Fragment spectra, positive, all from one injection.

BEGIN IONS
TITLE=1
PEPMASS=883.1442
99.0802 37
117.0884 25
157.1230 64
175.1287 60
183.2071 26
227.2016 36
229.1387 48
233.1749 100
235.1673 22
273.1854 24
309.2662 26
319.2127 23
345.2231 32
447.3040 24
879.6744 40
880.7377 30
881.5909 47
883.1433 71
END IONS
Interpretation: Fragments with one fitting formula: 99.0802 C6H11O+. Formula: undetermined. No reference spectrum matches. It comes off at 665 s.

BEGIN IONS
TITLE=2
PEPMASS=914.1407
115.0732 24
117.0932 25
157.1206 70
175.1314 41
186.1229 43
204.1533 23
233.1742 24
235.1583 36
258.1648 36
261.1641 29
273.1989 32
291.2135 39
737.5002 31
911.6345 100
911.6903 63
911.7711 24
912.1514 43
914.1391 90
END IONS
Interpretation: Formula: undetermined. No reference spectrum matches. It comes off at 685 s.

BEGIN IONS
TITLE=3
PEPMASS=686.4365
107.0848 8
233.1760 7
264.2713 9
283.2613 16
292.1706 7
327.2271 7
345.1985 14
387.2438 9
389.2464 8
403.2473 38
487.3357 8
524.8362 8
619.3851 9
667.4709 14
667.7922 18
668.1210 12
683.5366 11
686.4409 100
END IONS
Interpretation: Fragments with one fitting formula: 107.0848 C8H11+. Formula: undetermined. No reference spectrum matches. It comes off at 756 s.

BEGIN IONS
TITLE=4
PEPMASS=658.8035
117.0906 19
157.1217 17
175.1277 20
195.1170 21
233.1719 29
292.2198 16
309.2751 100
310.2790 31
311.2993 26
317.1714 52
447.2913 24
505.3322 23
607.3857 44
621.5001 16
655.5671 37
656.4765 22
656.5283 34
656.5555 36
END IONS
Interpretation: Fragments with one fitting formula: 117.0906 C6H13O2+. Formula: undetermined. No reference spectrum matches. It comes off at 766 s.

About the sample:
Organism or sample type: Homo sapiens
Instrument: maXis
Study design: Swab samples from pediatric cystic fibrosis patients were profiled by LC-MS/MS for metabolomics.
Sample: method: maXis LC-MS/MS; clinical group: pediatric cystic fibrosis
Dataset: Pediatric CF samples
